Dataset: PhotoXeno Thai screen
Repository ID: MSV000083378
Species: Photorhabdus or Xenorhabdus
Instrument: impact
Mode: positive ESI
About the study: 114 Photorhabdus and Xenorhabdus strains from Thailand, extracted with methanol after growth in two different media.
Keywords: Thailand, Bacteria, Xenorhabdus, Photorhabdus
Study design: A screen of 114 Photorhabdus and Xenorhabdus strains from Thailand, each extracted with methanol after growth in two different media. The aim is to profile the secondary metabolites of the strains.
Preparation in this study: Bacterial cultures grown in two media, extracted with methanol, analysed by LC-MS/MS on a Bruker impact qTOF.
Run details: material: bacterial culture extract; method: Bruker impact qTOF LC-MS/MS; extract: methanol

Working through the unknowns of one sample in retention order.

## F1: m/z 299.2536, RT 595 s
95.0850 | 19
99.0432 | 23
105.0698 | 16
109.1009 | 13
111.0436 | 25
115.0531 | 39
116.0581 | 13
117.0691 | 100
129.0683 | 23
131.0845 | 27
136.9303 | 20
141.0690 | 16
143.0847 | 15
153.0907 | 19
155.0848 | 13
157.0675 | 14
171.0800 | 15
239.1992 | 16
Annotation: Ranked ion formulas (unconfirmed): C18H35O3+ 0.25.

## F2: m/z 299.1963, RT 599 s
95.0854 | 38 C7H11+
97.0291 | 19 C5H5O2+
103.0533 | 21 C8H7+
105.0686 | 57 C8H9+
115.0531 | 38 C9H7+
117.0692 | 100 C9H9+
125.0603 | 20 C7H9O2+
129.0697 | 67 C10H9+
131.0864 | 44 C10H11+
136.9301 | 18
141.0690 | 21 C11H9+
143.0855 | 17 C11H11+
155.0856 | 17 C12H11+
159.0794 | 49 C11H11O+
169.1019 | 20 C13H13+
217.1222 | 15 C14H17O2+ loss of C6H10
239.2009 | 39
299.1996 | 56 C20H27O2+ precursor
Annotation: Tentative composition C20H27O2+. This scan alone may not settle the call. Confidence 0.50.

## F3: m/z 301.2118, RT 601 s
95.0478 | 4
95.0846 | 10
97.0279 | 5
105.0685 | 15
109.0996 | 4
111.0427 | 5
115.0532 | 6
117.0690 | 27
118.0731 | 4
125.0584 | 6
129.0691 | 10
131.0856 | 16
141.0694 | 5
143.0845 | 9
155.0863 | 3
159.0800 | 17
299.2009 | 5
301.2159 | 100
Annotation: Ranked ion formulas (unconfirmed): C20H29O2+ 0.34.

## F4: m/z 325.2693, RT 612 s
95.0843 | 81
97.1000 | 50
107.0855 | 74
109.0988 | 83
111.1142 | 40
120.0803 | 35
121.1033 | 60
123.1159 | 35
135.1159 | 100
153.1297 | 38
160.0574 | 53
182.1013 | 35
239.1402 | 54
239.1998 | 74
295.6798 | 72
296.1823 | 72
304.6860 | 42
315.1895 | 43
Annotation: Low-mass fragments fit 107.0855 C8H11+, 97.1000 C7H13+. Ranked ion formulas (unconfirmed): C20H37O3+ 0.13.

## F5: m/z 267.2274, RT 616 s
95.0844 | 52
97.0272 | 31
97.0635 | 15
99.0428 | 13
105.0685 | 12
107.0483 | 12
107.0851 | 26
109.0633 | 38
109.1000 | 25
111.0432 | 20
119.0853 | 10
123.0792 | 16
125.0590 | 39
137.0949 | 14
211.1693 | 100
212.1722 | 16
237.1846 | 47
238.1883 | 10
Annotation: Ranked ion formulas (unconfirmed): C17H31O2+ 0.32.

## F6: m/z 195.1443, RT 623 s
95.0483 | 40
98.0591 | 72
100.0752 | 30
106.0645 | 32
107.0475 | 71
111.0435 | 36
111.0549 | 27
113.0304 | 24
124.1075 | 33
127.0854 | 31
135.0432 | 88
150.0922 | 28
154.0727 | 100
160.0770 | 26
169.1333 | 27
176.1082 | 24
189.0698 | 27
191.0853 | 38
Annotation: Not annotated.

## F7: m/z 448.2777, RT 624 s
98.9857 | 17
114.0968 | 17
124.0767 | 21 C7H10NO+
137.0237 | 21 C7H5O3+
137.1330 | 24 C10H17+
142.0858 | 17 C7H12NO2+
151.0843 | 15
155.0110 | 20
166.1573 | 17 C11H20N+
200.1071 | 15 C13H14NO+
239.2022 | 22
248.1500 | 15
295.0746 | 17
299.2606 | 15
311.2563 | 40 C19H35O3+
313.2749 | 100 C19H37O3+
340.0641 | 16
444.3369 | 16
Annotation: Tentatively the lipid LPE 17:1 (C22H44NO7P, [M+H-H2O]+). This ion alone may not settle the call. Confidence 0.56.

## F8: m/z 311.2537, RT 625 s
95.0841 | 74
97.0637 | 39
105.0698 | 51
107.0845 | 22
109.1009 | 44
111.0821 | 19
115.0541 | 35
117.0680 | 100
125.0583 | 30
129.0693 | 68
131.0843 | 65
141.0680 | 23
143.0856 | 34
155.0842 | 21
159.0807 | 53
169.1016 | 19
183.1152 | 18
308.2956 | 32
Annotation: Ranked ion formulas (unconfirmed): C19H35O3+ 0.36.

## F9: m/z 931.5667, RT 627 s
102.0661 | 3
117.0909 | 4 C6H13O2+
124.0799 | 3
133.0854 | 10 C6H13O3+
144.0764 | 2
146.0932 | 2
155.0090 | 2
177.1119 | 4
216.0639 | 4
294.2802 | 4 C19H36NO+
325.2737 | 65
326.2765 | 12
405.2402 | 5
448.2822 | 15
449.2862 | 3
466.2923 | 100
467.2964 | 20
468.2982 | 2
Annotation: Tentative composition C44H89N2O14P2+. Likely class: Glycerophospholipids. Confidence 0.81.

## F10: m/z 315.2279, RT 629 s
95.0841 | 5 C7H11+
97.0260 | 3 C5H5O2+
97.0641 | 3 C6H9O+
105.0689 | 9 C8H9+
109.1008 | 6 C8H13+
117.0688 | 12 C9H9+
125.0594 | 5 C7H9O2+
129.0690 | 10 C10H9+
131.0851 | 9 C10H11+
141.0701 | 6 C11H9+
143.0842 | 5 C11H11+
159.0812 | 11 C11H11O+
217.1230 | 4 C14H17O2+ loss of C7H14
239.2011 | 13 C15H27O2+ loss of C6H4
240.2031 | 4
245.1550 | 4 C16H21O2+ loss of C5H10
259.1693 | 4 C17H23O2+ loss of C4H8
315.2320 | 100 C21H31O2+ precursor
Annotation: Tentative composition C21H31O2+. This spectrum alone may not be enough to confirm it. Confidence 0.53.

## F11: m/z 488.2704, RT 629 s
102.0664 | 17
109.0998 | 8
120.9657 | 13
124.0808 | 9
133.0855 | 18 C6H13O3+
176.9922 | 46
195.0027 | 100
269.0404 | 11
299.2570 | 89 C18H35O3+
300.2616 | 8
312.2609 | 14
325.2728 | 33
401.2079 | 14
427.2191 | 12 C20H37NaO6P+ loss of C2H7NO
445.2314 | 81 C20H39NaO7P+ loss of C2H5N
446.2377 | 12
475.2399 | 11
488.2750 | 25 C22H44NNaO7P+ precursor
Annotation: C22H44NNaO7P+; most likely C22H44NO7P as [M+Na]+. No structure assigned. Likely class: Glycerophospholipids. Confidence 0.93.

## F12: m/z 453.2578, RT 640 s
95.0846 | 7 C7H11+
98.9827 | 9 H4O4P+
99.1156 | 2
109.1003 | 4
123.1155 | 3
124.0160 | 2
133.0853 | 3
137.1304 | 2
155.0095 | 17 C3H8O5P+
216.0636 | 5
229.0467 | 2
239.2354 | 2
282.2786 | 12
299.2575 | 16 C18H35O3+
300.2613 | 4
313.2733 | 100 C19H37O3+
314.2779 | 16
393.2345 | 2
Annotation: C21H42O8P+; most likely C21H41O8P as [M+H]+. No structure assigned. Likely class: Glycerophospholipids. Confidence 0.78.

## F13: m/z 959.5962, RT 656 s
99.0798 | 17 C6H11O+
102.0664 | 27
113.0588 | 9 C6H9O2+
115.0752 | 15 C6H11O2+
117.0903 | 37 C6H13O2+
124.0797 | 29
131.0696 | 8 C6H11O3+
133.0854 | 100 C6H13O3+
134.0884 | 7
144.0762 | 24
146.0932 | 15
155.0983 | 8
166.0900 | 20
177.1121 | 39
188.1029 | 9
210.1159 | 7
221.1386 | 11
232.1302 | 7 C14H18NO2+
Annotation: Likely the lipid LPE 18:1 (C23H46NO7P, [2M+H]+). This ion alone may not settle the call. Confidence 0.82.

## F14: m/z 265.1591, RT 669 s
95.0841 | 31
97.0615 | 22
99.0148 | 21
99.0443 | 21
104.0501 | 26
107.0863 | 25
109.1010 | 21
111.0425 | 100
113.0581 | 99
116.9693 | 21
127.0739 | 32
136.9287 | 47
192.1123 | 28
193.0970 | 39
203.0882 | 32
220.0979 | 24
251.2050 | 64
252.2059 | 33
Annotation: Low-mass fragments fit 107.0863 C8H11+.

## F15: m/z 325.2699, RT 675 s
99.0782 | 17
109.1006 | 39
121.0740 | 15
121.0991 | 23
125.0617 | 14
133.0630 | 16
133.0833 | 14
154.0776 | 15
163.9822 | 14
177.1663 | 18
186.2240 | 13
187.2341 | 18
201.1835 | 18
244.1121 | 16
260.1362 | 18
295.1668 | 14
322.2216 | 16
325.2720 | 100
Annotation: No confident match or formula.

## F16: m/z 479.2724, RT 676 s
95.0846 | 15 C7H11+
97.0997 | 7 C7H13+
98.9839 | 21 H4O4P+
102.0661 | 32
111.0723 | 7
121.1002 | 11 C9H13+
124.0804 | 18
133.0856 | 21 C6H13O3+
135.1160 | 14 C10H15+
151.1465 | 7 C11H19+
155.0096 | 94 C3H8O5P+
168.1061 | 7
177.1120 | 9 C8H17O4+
233.2259 | 8 C17H29+
251.2373 | 9 C17H31O+
325.2739 | 100 C20H37O3+
326.2767 | 24
461.2662 | 8 C23H42O7P+ loss of H2O
Annotation: Tentative composition C23H44O8P+. Confidence 0.71.

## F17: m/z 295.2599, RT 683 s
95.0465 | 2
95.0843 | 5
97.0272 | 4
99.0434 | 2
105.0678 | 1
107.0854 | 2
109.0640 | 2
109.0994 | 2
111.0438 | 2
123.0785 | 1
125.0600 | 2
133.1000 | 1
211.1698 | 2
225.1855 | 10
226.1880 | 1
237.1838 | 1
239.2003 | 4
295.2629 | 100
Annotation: Precursor loses C4H8 to 239.2003. Ranked ion formulas (unconfirmed): C19H35O2+ 0.75. Assuming C19H35O2+: assigned ions: 239.2003 C15H27O2+, 237.1838 C15H25O2+, 225.1855 C14H25O2+, 211.1698 C13H23O2+, 133.1000 C10H13+, 125.0600 C7H9O2+, 123.0785 C8H11O+, 111.0438 C6H7O2+, 109.0994 C8H13+, 109.0640 C7H9O+, 107.0854 C8H11+, 105.0678 C8H9+, 99.0434 C5H7O2+, 97.0272 C5H5O2+, 95.0843 C7H11+. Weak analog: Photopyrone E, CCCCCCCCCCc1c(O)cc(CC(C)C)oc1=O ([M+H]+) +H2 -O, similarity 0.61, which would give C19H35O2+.

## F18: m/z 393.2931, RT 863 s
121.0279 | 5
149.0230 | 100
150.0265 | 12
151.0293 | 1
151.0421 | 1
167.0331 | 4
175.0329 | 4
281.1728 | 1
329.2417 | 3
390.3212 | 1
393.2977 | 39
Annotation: C22H42NaO4+; most likely C22H42O4 as [M+Na]+. No structure assigned.

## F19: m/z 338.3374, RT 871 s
95.0842 | 67 C7H11+
97.0635 | 36 C6H9O+
97.0998 | 100 C7H13+
100.0743 | 67 C5H10NO+
107.0841 | 19 C8H11+
109.0999 | 53 C8H13+
111.0800 | 37 C7H11O+
111.1157 | 47 C8H15+
114.0911 | 35 C6H12NO+
121.1011 | 36 C9H13+
123.1165 | 34 C9H15+
125.0957 | 28 C8H13O+
128.1069 | 23 C7H14NO+
135.1161 | 40 C10H15+
142.1219 | 19 C8H16NO+
149.1323 | 39 C11H17+
321.3143 | 22 C22H41O+ loss of NH3
338.3410 | 47 C22H44NO+ precursor
Annotation: Tentatively the lipid FA 22:1 amide (C22H43NO, [M+H]+). Confidence 0.51.
